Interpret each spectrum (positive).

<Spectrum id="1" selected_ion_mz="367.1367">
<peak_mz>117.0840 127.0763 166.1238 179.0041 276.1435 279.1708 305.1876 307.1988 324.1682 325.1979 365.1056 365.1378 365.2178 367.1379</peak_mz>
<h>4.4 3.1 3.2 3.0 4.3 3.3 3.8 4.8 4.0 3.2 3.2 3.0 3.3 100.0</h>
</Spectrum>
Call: Small ions: 127.0763 C7H11O2+. Retention 4.0 min.

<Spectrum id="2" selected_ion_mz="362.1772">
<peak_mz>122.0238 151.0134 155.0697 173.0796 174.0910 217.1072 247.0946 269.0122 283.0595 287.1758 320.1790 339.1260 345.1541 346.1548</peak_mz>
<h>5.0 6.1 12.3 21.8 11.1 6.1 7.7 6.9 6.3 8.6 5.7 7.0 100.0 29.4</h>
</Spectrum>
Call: No confident match or formula. Retention 4.1 min.

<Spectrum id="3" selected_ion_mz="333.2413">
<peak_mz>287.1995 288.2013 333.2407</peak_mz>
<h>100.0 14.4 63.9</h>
<assignment>"C19H27O2+ (C2H6O lost)" "" "C21H33O3+ (precursor)"</assignment>
</Spectrum>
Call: Ion formula probably C21H33O3+. Confidence 0.69. Retention 6.2 min.

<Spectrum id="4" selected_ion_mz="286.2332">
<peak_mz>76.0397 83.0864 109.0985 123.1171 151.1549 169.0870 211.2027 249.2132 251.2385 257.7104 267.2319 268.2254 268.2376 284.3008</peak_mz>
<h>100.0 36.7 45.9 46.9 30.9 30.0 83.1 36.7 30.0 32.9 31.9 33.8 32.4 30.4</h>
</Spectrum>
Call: Mass differences fit C2H5NO2 to 211.2027. Small ions: 123.1171 C9H15+, 83.0864 C6H11+, 76.0397 C2H6NO2+. Retention 6.2 min.

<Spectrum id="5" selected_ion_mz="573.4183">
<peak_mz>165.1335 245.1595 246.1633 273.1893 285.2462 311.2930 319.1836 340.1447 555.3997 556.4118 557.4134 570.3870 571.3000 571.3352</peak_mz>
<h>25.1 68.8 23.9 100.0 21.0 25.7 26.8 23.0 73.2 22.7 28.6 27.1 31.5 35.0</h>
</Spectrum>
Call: Unassigned. Retention 7.9 min.

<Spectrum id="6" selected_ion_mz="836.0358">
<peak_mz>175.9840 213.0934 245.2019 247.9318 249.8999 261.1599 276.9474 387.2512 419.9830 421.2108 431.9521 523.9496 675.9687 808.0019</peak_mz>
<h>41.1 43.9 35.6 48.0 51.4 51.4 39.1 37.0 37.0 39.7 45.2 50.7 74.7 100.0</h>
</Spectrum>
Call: Mass differences fit C2H4 to 808.0019. Retention 8.9 min.

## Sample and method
Sample origin: Homo sapiens
MS platform: maXis
Preparation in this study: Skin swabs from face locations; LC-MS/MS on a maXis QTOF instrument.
This injection: treatment: Colgate facial cleanser; material: facial skin swab; time: day 14, 88 hours after use
Project: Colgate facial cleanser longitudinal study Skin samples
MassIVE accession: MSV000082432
